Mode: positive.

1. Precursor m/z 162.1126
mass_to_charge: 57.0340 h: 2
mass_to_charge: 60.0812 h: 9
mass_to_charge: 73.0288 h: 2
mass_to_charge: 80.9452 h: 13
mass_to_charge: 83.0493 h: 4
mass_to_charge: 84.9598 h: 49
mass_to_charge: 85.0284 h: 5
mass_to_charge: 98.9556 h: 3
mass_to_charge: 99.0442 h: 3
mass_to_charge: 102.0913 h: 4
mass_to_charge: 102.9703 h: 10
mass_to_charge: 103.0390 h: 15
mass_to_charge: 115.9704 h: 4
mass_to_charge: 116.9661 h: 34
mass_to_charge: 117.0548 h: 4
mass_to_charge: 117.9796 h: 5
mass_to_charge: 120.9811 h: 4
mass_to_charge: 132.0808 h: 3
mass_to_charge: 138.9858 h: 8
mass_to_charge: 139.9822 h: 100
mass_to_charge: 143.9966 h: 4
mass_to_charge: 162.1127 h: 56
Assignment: The ion is C7H16NO3+. Some main peaks are unassigned, so the spectrum may be mixed. It comes off at 0.9 min.

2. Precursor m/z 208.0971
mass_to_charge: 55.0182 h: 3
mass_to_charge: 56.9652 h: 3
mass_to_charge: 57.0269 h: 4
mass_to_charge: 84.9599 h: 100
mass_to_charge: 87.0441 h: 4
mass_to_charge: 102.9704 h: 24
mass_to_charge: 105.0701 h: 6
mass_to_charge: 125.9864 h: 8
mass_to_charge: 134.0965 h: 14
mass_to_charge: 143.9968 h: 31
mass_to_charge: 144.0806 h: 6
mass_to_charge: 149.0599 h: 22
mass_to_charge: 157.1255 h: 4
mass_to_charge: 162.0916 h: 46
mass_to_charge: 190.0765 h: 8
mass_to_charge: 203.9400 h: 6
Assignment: The ion is C11H14NO3+. This scan alone may not settle the call. Some main peaks are unassigned, so the spectrum may be mixed. It comes off at 0.8 min.

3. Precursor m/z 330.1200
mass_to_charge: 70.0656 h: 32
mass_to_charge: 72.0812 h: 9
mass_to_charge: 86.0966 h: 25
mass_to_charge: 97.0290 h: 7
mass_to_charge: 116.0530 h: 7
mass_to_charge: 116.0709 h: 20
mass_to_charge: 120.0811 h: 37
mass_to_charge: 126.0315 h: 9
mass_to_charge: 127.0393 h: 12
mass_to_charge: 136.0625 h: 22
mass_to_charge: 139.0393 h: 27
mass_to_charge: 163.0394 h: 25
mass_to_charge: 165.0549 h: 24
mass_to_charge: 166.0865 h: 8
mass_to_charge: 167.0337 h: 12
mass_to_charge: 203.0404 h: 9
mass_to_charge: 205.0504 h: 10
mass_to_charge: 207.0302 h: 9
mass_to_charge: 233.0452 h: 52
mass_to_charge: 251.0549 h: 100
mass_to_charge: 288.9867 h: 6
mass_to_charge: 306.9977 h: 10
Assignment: Fragments with one fitting formula: 139.0393 C7H7O3+, 127.0393 C6H7O3+, 120.0811 C8H10N+, 116.0709 C5H10NO2+, 97.0290 C5H5O2+, 86.0966 C5H12N+, 72.0812 C4H10N+, 70.0656 C4H8N+. It comes off at 0.5 min.

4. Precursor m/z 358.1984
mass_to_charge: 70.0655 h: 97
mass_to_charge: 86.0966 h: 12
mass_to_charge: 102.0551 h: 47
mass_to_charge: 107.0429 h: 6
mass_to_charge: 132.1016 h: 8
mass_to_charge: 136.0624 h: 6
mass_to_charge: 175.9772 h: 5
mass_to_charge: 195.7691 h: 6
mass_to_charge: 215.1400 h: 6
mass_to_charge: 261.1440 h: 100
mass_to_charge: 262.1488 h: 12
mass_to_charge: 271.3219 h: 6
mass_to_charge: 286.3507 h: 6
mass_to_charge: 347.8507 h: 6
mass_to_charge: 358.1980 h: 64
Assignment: Likely formula C16H27N3O6 ([M+H]+, ion C16H28N3O6+). This scan alone may not settle the call. It comes off at 0.7 min.
Chance of each structure for C16H27N3O6 [M+H]+: 0.09 Ile-Pro-Glu, CCC(C)C(N)C(=O)N1CCCC1C(=O)NC(CCC(=O)O)C(=O)O; 0.08 Leu-Pro-Glu, CC(C)CC(N)C(=O)N1CCCC1C(=O)NC(CCC(=O)O)C(=O)O; 0.83 not listed

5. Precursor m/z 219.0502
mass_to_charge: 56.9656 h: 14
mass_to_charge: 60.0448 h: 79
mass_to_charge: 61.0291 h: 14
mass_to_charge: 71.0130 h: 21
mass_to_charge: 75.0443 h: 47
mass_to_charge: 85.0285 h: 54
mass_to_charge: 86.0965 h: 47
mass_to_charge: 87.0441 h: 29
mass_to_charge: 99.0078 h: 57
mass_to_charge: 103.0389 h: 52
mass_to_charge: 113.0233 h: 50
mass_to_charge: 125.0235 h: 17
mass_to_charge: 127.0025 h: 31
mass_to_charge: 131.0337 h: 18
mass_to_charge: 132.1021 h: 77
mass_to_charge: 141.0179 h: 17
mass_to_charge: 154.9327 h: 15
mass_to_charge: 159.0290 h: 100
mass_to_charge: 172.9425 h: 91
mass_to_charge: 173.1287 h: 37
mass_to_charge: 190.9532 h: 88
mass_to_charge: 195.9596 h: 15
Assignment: Losses from the precursor: C2H4O2 to 159.0290. Fragments with one fitting formula: 127.0025 C5H3O4+, 113.0233 C5H5O3+, 103.0389 C4H7O3+, 99.0078 C4H3O3+, 87.0441 C4H7O2+, 85.0285 C4H5O2+, 75.0443 C3H7O2+, 60.0448 C2H6NO+. It comes off at 0.6 min.

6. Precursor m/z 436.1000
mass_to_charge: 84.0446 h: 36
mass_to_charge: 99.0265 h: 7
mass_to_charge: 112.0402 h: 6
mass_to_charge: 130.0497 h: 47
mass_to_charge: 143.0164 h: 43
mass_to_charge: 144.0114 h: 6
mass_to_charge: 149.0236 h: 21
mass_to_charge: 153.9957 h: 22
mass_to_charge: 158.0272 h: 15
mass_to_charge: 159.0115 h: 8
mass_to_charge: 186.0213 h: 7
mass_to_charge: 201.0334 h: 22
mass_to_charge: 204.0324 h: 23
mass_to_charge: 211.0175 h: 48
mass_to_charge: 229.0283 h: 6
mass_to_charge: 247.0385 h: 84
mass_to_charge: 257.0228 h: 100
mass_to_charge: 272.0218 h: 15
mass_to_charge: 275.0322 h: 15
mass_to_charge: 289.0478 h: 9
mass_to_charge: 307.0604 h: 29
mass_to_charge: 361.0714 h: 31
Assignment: Best ion formula, uncertain: C15H22N3O10S+. It comes off at 0.6 min.

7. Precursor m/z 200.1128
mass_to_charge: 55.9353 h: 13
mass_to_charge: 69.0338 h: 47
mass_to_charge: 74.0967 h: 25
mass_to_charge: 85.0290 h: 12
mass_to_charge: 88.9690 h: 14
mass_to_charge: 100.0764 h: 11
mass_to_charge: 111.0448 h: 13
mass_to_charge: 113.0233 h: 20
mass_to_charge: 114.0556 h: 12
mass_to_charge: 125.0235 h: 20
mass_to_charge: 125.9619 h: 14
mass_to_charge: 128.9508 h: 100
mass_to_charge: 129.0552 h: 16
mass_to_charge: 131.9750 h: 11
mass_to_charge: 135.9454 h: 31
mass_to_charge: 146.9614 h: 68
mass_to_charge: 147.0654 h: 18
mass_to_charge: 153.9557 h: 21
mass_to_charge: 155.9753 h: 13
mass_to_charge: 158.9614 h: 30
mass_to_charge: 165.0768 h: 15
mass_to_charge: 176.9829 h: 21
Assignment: The ion is C6H18NO6+. Some main peaks are unassigned, so the spectrum may be mixed. It comes off at 0.7 min.

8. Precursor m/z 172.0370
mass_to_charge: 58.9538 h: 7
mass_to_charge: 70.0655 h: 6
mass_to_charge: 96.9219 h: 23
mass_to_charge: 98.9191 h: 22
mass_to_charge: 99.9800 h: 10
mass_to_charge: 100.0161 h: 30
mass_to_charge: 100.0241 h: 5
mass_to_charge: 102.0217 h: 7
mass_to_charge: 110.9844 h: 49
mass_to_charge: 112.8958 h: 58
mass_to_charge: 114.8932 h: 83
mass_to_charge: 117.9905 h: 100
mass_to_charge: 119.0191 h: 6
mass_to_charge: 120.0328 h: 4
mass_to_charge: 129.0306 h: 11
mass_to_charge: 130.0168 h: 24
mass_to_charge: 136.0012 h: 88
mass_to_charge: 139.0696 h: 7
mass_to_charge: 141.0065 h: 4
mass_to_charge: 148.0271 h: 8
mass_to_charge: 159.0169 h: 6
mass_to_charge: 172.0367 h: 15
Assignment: The ion is C5H11KNO3+. This ion alone may not settle the call. Some main peaks are unassigned, so the spectrum may be mixed. It comes off at 0.3 min.

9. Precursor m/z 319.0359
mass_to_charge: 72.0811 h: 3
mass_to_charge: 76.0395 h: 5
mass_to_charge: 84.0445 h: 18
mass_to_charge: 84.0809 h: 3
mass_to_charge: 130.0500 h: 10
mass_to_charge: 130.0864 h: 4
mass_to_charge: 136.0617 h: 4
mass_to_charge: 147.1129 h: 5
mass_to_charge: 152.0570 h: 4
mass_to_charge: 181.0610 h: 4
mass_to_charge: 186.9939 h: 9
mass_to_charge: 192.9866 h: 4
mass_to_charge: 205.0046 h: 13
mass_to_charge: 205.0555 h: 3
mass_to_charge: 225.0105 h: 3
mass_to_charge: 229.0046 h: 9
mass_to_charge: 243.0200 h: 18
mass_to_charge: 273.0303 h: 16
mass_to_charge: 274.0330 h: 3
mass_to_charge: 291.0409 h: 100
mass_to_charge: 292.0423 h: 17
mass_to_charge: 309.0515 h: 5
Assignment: Tentative formulas, best first: C12H12N2NaO5S+ 0.12; C7H16N2O8PS+ 0.12. Losses from the precursor: CO to 291.0409, CH2O2 to 273.0303. Fragments with one fitting formula: 130.0500 C5H8NO3+, 84.0445 C4H6NO+. It comes off at 0.4 min.

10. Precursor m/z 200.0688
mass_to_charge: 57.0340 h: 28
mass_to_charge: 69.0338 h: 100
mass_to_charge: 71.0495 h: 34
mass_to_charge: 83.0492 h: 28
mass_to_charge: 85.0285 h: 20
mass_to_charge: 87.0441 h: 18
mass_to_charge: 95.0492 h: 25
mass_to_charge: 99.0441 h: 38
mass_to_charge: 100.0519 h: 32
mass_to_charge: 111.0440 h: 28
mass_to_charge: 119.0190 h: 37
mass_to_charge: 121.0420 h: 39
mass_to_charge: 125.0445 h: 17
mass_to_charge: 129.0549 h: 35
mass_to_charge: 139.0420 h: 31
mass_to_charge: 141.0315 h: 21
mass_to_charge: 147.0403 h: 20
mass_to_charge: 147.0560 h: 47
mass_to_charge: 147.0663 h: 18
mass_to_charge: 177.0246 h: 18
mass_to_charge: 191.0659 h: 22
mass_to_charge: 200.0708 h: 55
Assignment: Best ion formula, uncertain: C12H10NO2+. It comes off at 0.3 min.

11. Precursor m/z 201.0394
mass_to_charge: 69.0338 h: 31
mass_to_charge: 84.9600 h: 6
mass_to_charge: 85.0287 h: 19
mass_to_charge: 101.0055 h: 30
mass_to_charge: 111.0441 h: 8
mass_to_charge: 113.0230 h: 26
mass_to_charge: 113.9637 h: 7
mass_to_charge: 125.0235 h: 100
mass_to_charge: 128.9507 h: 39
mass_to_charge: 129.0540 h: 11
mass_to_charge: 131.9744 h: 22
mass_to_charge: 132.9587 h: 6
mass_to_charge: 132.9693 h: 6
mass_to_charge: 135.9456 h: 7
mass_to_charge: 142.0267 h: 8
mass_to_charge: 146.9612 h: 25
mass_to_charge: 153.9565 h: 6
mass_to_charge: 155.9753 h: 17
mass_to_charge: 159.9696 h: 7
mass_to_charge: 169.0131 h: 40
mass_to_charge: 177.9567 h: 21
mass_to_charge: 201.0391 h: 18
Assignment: Likely formula C8H8O6 ([M+H]+, ion C8H9O6+). It comes off at 0.9 min.

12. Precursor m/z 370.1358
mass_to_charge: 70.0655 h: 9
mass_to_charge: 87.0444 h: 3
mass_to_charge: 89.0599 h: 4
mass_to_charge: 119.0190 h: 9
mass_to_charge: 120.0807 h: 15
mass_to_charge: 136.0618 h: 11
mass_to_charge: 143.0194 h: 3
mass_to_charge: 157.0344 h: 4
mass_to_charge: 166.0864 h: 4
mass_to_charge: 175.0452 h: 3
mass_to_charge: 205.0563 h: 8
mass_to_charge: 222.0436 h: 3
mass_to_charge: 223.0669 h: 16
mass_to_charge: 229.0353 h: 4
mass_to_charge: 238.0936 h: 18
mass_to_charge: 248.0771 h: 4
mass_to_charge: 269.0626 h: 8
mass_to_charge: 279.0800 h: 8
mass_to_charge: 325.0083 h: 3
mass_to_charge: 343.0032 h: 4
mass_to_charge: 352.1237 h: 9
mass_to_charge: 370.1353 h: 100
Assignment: Best ion formula, uncertain: C14H20N5O7+. This scan alone may not settle the call. It comes off at 0.5 min.

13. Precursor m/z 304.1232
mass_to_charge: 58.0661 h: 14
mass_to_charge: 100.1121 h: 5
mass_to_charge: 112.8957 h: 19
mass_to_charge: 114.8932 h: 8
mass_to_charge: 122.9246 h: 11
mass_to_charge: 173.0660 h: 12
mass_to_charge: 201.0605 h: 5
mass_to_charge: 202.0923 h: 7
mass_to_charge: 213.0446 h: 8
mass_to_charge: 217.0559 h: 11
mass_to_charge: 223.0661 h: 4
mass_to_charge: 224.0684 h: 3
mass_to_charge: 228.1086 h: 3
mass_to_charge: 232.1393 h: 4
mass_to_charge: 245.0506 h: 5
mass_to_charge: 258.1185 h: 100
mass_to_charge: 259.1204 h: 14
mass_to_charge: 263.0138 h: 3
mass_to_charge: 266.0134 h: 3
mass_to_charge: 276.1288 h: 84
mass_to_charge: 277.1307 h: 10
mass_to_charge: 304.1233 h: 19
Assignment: Losses from the precursor: CO to 276.1288, CH2O2 to 258.1185. Fragments with one fitting formula: 100.1121 C6H14N+. It comes off at 0.3 min.

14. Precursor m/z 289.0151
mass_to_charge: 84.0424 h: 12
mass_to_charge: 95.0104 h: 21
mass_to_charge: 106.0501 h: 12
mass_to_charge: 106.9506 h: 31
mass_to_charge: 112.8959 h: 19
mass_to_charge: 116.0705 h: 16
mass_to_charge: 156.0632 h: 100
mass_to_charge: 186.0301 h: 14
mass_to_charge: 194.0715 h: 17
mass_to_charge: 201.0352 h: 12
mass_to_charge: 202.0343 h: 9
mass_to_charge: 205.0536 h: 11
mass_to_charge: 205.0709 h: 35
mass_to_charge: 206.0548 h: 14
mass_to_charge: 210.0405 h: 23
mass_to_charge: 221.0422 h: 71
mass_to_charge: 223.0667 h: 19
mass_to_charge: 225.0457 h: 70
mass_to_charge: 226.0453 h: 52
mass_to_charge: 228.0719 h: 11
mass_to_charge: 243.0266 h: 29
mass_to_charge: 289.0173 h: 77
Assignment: Unassigned. It comes off at 0.3 min.

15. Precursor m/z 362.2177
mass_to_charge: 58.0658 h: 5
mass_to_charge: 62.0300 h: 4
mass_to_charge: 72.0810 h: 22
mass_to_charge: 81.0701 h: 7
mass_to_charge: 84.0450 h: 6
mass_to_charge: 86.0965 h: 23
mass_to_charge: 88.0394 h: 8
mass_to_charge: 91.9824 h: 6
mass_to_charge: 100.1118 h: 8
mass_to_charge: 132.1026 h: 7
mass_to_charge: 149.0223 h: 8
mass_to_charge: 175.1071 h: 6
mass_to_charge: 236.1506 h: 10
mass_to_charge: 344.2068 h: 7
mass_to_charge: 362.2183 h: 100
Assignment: Tentative formulas, best first: C17H32NO7+ 0.61. The first would be C17H31NO7 as [M+H]+. Losses from the precursor: H2O to 344.2068. Fragments with one fitting formula: 132.1026 C6H14NO2+, 100.1118 C6H14N+, 88.0394 C3H6NO2+, 86.0965 C5H12N+, 84.0450 C4H6NO+, 81.0701 C6H9+, 72.0810 C4H10N+, 58.0658 C3H8N+. It comes off at 0.7 min.

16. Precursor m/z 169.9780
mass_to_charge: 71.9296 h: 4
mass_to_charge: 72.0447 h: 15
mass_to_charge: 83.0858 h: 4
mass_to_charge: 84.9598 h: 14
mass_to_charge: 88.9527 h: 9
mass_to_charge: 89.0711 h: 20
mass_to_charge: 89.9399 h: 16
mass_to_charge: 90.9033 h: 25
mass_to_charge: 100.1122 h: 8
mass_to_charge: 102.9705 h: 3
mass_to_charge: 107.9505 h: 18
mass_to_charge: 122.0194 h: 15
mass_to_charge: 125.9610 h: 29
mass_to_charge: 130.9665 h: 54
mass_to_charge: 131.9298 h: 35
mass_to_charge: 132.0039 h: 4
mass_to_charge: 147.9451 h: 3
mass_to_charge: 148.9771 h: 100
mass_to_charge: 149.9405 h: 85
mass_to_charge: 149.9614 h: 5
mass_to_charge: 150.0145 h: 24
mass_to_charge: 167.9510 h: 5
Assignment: Likely inorganic or metal-containing ion. It comes off at 0.1 min.

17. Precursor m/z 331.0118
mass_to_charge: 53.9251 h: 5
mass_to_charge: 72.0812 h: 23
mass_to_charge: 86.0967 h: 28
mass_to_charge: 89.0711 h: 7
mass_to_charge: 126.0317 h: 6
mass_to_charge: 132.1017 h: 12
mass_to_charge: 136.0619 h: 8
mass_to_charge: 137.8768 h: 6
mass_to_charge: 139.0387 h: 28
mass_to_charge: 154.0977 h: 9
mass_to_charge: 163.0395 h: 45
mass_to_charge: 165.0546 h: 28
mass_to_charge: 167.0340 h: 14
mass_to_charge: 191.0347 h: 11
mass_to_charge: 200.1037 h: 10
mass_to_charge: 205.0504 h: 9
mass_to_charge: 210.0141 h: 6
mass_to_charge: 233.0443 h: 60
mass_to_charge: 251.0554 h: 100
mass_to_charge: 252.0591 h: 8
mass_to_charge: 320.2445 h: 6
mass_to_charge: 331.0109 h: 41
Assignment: Losses from the precursor: SO3 to 251.0554. Fragments with one fitting formula: 89.0711 C3H9N2O+, 86.0967 C5H12N+, 72.0812 C4H10N+. It comes off at 0.9 min.

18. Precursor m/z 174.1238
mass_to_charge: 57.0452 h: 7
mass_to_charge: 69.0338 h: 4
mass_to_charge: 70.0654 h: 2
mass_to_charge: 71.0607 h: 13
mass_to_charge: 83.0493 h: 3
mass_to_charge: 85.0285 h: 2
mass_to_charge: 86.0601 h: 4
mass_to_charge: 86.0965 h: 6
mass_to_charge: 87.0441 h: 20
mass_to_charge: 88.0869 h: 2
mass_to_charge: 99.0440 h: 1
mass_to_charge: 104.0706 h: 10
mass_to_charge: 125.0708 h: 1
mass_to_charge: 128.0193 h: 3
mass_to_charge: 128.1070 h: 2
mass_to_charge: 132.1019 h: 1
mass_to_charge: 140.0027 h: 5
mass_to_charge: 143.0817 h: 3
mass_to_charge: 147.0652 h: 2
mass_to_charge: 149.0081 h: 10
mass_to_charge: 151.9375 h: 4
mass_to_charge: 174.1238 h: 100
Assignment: Best ion formula, uncertain: C7H16N3O2+. It comes off at 0.4 min.
Chance of each structure for C7H15N3O2 [M+H]+: 0.14 4-[[amino(dimethylamino)methylidene]amino]butanoic acid, CN(C)C(N)=NCCCC(=O)O; 0.86 not listed

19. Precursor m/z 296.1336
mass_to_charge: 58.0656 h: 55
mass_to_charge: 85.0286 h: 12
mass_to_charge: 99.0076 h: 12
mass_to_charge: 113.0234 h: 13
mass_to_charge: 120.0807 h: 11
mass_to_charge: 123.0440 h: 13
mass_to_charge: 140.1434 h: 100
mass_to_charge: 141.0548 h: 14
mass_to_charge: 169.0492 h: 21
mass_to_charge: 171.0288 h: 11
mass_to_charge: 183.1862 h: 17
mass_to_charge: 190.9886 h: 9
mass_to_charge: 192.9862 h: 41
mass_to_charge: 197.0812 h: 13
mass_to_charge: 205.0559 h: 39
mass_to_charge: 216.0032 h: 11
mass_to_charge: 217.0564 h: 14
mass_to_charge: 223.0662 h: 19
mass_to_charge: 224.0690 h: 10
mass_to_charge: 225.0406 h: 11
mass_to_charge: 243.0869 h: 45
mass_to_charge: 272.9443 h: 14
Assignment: The ion is C11H22NO8+. This scan alone may not settle the call. It comes off at 0.4 min.

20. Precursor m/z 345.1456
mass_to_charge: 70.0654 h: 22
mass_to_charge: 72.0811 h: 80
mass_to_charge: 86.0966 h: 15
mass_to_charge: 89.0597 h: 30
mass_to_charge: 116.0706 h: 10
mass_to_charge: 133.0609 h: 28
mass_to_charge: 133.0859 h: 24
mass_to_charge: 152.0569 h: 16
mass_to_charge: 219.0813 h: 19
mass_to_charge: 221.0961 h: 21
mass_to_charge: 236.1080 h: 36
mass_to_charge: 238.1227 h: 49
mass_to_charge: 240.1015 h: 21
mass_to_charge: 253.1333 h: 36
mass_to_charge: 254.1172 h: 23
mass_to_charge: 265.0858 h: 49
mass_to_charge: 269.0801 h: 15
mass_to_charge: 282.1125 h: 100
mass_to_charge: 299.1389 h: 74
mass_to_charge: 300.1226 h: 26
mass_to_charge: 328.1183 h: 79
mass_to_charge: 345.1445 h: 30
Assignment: Best ion formula, uncertain: C18H21N2O5+. The call may need more than this one scan. It comes off at 0.5 min.
Chance of each structure for C18H20N2O5 [M+H]+: 0.46 Tyr-Tyr, NC(Cc1ccc(O)cc1)C(=O)NC(Cc1ccc(O)cc1)C(=O)O; 0.54 not listed

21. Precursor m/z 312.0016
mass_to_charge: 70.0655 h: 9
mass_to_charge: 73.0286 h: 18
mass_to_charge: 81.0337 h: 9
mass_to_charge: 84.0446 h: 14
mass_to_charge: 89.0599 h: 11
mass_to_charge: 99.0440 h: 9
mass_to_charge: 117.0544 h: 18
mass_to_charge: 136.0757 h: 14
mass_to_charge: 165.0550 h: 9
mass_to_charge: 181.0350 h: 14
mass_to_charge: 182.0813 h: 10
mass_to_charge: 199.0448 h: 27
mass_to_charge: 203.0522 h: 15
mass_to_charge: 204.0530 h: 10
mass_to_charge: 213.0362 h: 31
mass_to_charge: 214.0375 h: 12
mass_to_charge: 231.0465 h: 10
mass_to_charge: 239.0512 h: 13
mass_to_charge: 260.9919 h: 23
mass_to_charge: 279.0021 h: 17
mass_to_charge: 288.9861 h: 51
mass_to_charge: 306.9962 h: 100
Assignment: Fragments with one fitting formula: 117.0544 C5H9O3+, 89.0599 C4H9O2+, 84.0446 C4H6NO+, 81.0337 C5H5O+, 73.0286 C3H5O2+, 70.0655 C4H8N+. It comes off at 0.5 min.

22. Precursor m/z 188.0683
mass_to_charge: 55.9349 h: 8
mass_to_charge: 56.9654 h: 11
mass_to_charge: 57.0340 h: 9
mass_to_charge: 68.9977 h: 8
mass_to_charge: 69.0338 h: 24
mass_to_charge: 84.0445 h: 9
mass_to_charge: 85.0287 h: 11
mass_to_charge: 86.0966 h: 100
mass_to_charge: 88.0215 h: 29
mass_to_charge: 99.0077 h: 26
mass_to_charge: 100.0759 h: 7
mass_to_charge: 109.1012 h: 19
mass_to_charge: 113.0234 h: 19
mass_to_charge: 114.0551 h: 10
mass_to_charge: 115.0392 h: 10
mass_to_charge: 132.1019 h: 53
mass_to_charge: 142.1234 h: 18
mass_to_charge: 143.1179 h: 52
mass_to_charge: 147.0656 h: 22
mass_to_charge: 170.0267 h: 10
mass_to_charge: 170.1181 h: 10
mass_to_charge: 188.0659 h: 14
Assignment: Fragments with one fitting formula: 115.0392 C5H7O3+, 114.0551 C5H8NO2+, 113.0234 C5H5O3+, 99.0077 C4H3O3+, 85.0287 C4H5O2+, 84.0445 C4H6NO+, 69.0338 C4H5O+, 57.0340 C3H5O+. It comes off at 0.5 min.

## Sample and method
Source given for the study: environmental samples
Instrument: Q Exactive
Preparation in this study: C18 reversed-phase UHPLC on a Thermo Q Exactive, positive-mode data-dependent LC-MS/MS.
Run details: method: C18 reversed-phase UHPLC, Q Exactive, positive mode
Title: EMP 500 Metabolomics
Keywords: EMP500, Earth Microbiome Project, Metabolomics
